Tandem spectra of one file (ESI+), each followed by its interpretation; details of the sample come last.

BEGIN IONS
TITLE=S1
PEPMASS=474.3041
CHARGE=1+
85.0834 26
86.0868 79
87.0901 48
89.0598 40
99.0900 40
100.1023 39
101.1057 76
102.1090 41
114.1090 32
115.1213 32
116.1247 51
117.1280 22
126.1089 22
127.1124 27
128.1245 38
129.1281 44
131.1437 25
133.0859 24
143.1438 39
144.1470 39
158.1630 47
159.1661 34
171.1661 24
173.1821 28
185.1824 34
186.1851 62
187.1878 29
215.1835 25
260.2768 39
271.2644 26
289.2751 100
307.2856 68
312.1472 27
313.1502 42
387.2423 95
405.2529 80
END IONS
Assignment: By mass alone: 133.0859 C6H13O3+, 131.1437 C8H19O+, 129.1281 C8H17O+, 127.1124 C8H15O+, 89.0598 C4H9O2+. Commonly read as 133.0859 (polyethylene glycol unit), 89.0598 (polyethylene glycol unit), though other structures fit. Elutes at 5.3 min.

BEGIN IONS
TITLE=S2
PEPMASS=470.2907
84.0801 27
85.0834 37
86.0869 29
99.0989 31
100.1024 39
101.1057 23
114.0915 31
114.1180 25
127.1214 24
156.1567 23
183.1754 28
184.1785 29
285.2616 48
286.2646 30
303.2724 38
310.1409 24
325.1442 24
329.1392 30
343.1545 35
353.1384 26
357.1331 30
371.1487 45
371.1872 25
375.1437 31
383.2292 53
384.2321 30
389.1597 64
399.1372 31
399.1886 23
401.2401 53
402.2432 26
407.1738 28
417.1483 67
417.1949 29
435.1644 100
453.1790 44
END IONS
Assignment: By mass alone: 114.0915 C6H12NO+. Elutes at 5.3 min.

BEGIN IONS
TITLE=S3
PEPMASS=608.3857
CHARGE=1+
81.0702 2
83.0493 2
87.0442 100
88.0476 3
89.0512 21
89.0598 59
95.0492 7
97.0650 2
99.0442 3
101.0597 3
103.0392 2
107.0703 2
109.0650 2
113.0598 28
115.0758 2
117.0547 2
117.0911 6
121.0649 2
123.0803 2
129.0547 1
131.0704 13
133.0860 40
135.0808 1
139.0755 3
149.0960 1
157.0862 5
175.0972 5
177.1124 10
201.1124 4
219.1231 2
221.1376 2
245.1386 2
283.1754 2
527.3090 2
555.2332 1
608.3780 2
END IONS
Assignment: [M+NH4]+ of C26H54O14, probably HO-PEG13-OH, OCCOCCOCCOCCOCCOCCOCCOCCOCCOCCOCCOCCOCCO. Confidence 0.78. Elutes at 5.3 min.
Ranked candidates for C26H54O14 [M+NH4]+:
0.78 HO-PEG13-OH, OCCOCCOCCOCCOCCOCCOCCOCCOCCOCCOCCOCCOCCO
0.22 not listed
Peaks:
87.0442 C4H7O2+
89.0598 C4H9O2+
95.0492 C6H7O+
113.0598 C6H9O2+
117.0911 C6H13O2+
131.0704 C6H11O3+
133.0860 C6H13O3+
157.0862 C8H13O3+
175.0972 C8H15O4+
177.1124 C8H17O4+

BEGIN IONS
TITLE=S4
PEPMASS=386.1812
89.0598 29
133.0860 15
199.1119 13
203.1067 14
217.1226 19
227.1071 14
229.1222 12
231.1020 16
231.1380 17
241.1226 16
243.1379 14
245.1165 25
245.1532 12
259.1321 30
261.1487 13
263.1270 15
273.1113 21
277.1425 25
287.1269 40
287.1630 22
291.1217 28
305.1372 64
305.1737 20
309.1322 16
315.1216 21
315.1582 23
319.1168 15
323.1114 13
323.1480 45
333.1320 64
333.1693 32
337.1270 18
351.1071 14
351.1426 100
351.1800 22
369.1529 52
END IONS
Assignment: Likely formula C18H24O8 ([M+NH4]+, ion C18H28NO8+). Elutes at 5.3 min.

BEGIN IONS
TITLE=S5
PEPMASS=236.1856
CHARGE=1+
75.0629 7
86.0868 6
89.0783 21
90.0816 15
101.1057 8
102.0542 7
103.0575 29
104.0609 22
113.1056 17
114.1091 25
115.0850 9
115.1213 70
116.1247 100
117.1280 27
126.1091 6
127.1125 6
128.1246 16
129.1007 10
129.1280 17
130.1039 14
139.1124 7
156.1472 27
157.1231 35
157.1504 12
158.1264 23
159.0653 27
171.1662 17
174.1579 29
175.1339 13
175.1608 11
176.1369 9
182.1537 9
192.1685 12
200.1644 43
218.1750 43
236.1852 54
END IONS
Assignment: Ion formula probably C11H26NO4+. This ion alone may not settle the call. Some main peaks are unassigned, so the spectrum may be mixed. Elutes at 5.4 min.

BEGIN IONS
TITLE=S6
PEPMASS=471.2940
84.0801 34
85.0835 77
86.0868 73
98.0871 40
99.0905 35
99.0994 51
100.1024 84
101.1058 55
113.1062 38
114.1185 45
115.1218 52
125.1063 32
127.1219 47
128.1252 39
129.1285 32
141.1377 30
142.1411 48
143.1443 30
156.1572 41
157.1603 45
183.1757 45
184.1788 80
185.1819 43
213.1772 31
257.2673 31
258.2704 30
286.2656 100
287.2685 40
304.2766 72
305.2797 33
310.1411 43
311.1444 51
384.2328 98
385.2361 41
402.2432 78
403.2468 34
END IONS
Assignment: Composition C24H40N4NaO4+; not identified further. This ion alone may not settle the call. Some main peaks are unassigned, so the spectrum may be mixed. Elutes at 5.5 min.

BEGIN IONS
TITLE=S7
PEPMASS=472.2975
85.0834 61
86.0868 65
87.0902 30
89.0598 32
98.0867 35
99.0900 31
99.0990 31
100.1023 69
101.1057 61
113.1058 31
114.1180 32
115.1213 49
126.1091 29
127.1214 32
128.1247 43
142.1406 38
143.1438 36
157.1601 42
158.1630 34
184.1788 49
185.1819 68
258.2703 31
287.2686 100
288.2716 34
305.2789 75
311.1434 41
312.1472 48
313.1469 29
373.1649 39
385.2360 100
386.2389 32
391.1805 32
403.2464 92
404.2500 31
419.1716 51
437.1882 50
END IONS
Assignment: By mass alone: 89.0598 C4H9O2+. Commonly read as 89.0598 (polyethylene glycol unit), though other structures fit. Elutes at 5.5 min.

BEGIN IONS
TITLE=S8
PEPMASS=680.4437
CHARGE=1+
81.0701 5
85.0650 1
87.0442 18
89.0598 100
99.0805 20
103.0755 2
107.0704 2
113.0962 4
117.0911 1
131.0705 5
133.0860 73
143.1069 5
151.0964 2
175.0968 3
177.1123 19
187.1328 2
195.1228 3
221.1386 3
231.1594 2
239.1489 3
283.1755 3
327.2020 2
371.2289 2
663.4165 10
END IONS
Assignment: Likely formula C30H62O15 ([M+NH4]+, ion C30H66NO15+). Confidence 0.85. Elutes at 5.6 min.
Ranked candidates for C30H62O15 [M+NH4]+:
0.43 CCOCCOCCOCCOCCOCCOCCOCCOCCOCCOCCOCCOCCOCCOCCO
0.17 OCCOCCOCCOCCOCCOCCOCCCCOCCOCCOCCOCCOCCOCCOCCO
0.40 not listed
Peaks:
81.0701 C6H9+
87.0442 C4H7O2+
89.0598 C4H9O2+
99.0805 C6H11O+
131.0705 C6H11O3+
133.0860 C6H13O3+
143.1069 C8H15O2+
177.1123 C8H17O4+
663.4165 C30H63O15+ (loss of NH3)

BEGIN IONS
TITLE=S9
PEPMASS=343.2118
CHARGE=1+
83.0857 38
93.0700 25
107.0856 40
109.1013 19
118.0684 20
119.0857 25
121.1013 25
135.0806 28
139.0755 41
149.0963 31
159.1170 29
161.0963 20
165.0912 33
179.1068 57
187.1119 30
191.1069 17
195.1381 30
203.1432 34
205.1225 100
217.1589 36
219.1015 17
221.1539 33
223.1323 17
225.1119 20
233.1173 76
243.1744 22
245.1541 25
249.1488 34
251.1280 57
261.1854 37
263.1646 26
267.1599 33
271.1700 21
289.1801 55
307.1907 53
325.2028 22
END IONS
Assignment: Ion formula probably C18H31O6+. Confidence 0.81. Elutes at 5.7 min.
Peaks:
83.0857 C6H11+
93.0700 C7H9+
107.0856 C8H11+
109.1013 C8H13+
119.0857 C9H11+
121.1013 C9H13+
135.0806 C9H11O+
139.0755 C8H11O2+
149.0963 C10H13O+
159.1170 C12H15+
161.0963 C11H13O+
165.0912 C10H13O2+
179.1068 C11H15O2+
187.1119 C13H15O+
195.1381 C12H19O2+
217.1589 C15H21O+
221.1539 C14H21O2+
223.1323 C13H19O3+
225.1119 C12H17O4+
243.1744 C17H23O+
245.1541 C16H21O2+ (loss of C2H10O4)
249.1488 C15H21O3+ (loss of C3H10O3)
261.1854 C17H25O2+ (loss of CH6O4)
263.1646 C16H23O3+ (loss of C2H8O3)
267.1599 C15H23O4+ (loss of C3H8O2)
271.1700 C18H23O2+ (loss of H8O4)
289.1801 C18H25O3+ (loss of 3 H2O)
307.1907 C18H27O4+ (loss of 2 H2O)

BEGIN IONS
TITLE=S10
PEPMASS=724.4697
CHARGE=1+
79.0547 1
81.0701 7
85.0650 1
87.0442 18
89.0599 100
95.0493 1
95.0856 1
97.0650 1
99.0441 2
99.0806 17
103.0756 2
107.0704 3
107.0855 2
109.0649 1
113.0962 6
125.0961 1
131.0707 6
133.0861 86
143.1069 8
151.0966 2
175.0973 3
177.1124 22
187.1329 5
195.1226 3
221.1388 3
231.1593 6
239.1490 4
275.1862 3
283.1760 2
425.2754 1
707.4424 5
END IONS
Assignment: Likely formula C32H66O16 ([M+NH4]+, ion C32H70NO16+). Likely class: Organooxygen compounds. Confidence 0.80. Elutes at 5.9 min.
Peaks:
81.0701 C6H9+
87.0442 C4H7O2+
89.0599 C4H9O2+
99.0806 C6H11O+
113.0962 C7H13O+
131.0707 C6H11O3+
133.0861 C6H13O3+
143.1069 C8H15O2+
177.1124 C8H17O4+
187.1329 C10H19O3+
231.1593 C12H23O4+
239.1490 C10H23O6+
707.4424 C32H67O16+ (loss of NH3)

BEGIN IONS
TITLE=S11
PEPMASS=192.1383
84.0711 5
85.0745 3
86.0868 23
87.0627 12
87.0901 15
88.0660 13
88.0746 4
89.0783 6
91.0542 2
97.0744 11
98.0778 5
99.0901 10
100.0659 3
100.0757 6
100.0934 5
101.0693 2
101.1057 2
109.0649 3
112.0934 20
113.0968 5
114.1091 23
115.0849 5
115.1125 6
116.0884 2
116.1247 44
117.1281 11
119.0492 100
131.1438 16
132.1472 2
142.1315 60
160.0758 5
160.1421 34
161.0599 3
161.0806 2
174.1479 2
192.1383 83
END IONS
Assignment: Composition C12H18NO+; not identified further. Some main peaks are unassigned, so the spectrum may be mixed. Elutes at 6.0 min.

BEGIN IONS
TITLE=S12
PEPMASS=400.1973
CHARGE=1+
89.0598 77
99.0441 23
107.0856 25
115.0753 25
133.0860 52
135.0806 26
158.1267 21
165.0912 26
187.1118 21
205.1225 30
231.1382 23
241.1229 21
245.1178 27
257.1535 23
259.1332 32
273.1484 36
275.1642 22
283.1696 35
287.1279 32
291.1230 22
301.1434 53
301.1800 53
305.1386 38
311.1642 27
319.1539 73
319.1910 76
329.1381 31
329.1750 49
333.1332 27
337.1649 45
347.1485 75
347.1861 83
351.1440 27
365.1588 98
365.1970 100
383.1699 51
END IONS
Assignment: Likely formula C19H26O8 ([M+NH4]+, ion C19H30NO8+). Confidence 0.98. Elutes at 6.0 min.
Peaks:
89.0598 C4H9O2+
99.0441 C5H7O2+
107.0856 C8H11+
115.0753 C6H11O2+
133.0860 C6H13O3+
135.0806 C9H11O+
165.0912 C10H13O2+
187.1118 C13H15O+
205.1225 C13H17O2+
231.1382 C15H19O2+
241.1229 C16H17O2+
257.1535 C17H21O2+
259.1332 C16H19O3+
273.1484 C17H21O3+
275.1642 C17H23O3+
287.1279 C17H19O4+
291.1230 C16H19O5+
301.1434 C18H21O4+ (loss of CH9NO4)
305.1386 C17H21O5+ (loss of C2H9NO3)
319.1539 C18H23O5+ (loss of CH7NO3)
329.1381 C19H21O5+ (loss of H9NO3)
333.1332 C18H21O6+ (loss of CH9NO2)
337.1649 C18H25O6+ (loss of CH5NO2)
347.1485 C19H23O6+ (loss of 2 H2O + NH3)
351.1440 C18H23O7+ (loss of CH7NO)
365.1588 C19H25O7+ (loss of H2O + NH3)
383.1699 C19H27O8+ (loss of NH3)

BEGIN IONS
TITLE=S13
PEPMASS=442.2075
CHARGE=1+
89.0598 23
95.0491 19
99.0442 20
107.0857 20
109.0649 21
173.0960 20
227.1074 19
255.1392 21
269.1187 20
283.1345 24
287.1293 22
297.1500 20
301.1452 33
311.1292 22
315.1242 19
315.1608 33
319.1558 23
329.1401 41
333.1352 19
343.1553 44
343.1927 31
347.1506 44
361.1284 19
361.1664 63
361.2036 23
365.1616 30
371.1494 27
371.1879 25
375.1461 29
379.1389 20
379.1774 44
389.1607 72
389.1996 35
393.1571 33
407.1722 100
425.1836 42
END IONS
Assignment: Likely formula C21H28O9 ([M+NH4]+, ion C21H32NO9+). Elutes at 6.2 min.

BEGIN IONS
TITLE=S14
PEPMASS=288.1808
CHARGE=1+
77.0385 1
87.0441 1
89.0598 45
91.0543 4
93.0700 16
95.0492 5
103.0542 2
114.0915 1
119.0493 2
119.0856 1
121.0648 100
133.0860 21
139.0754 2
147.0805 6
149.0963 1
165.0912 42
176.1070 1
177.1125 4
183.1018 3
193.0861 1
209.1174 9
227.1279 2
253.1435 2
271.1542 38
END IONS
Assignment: [M+NH4]+ of C14H22O5, probably 2-[2-[2-(2-phenoxyethoxy)ethoxy]ethoxy]ethanol, OCCOCCOCCOCCOc1ccccc1. Confidence 0.75. Elutes at 6.3 min.
Ranked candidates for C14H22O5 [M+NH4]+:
0.75 2-[2-[2-(2-phenoxyethoxy)ethoxy]ethoxy]ethanol, OCCOCCOCCOCCOc1ccccc1
0.25 not listed
Peaks:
89.0598 C4H9O2+
93.0700 C7H9+
95.0492 C6H7O+
121.0648 C8H9O+
133.0860 C6H13O3+
147.0805 C10H11O+
209.1174 C12H17O3+ (loss of C2H9NO2)
271.1542 C14H23O5+ (loss of NH3)

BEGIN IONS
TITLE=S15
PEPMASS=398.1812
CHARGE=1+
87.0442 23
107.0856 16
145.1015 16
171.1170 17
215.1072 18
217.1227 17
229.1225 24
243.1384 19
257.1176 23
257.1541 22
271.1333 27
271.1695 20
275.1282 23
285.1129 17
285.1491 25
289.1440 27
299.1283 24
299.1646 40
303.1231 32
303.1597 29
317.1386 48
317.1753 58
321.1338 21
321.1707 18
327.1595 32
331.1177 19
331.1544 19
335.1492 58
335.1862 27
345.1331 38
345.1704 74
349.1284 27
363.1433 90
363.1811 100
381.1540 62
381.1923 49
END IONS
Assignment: Likely formula C19H24O8 ([M+NH4]+, ion C19H28NO8+). Confidence 0.96. Elutes at 6.3 min.
Peaks:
87.0442 C4H7O2+
107.0856 C8H11+
145.1015 C11H13+
171.1170 C13H15+
215.1072 C14H15O2+
217.1227 C14H17O2+
229.1225 C15H17O2+
243.1384 C16H19O2+
257.1176 C16H17O3+
257.1541 C17H21O2+
271.1333 C17H19O3+
271.1695 C18H23O2+
275.1282 C16H19O4+
285.1129 C17H17O4+
285.1491 C18H21O3+
289.1440 C17H21O4+
299.1283 C18H19O4+ (loss of CH9NO4)
303.1231 C17H19O5+ (loss of C2H9NO3)
303.1597 C18H23O4+ (loss of CH5NO4)
317.1386 C18H21O5+ (loss of CH7NO3)
321.1338 C17H21O6+ (loss of C2H7NO2)
321.1707 C18H25O5+ (loss of CH3NO3)
331.1177 C18H19O6+ (loss of CH9NO2)
335.1492 C18H23O6+ (loss of CH5NO2)
345.1331 C19H21O6+ (loss of 2 H2O + NH3)
349.1284 C18H21O7+ (loss of CH7NO)
363.1433 C19H23O7+ (loss of H2O + NH3)
381.1540 C19H25O8+ (loss of NH3)

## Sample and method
Source given for the study: environmental samples
MS platform: Q Exactive
Study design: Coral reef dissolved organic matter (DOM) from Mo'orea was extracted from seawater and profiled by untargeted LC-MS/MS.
Material: seawater DOM (PPL extract)
Method: Q Exactive LC-MS/MS, PPL extract
Setting: coral reef, Mo'orea
Data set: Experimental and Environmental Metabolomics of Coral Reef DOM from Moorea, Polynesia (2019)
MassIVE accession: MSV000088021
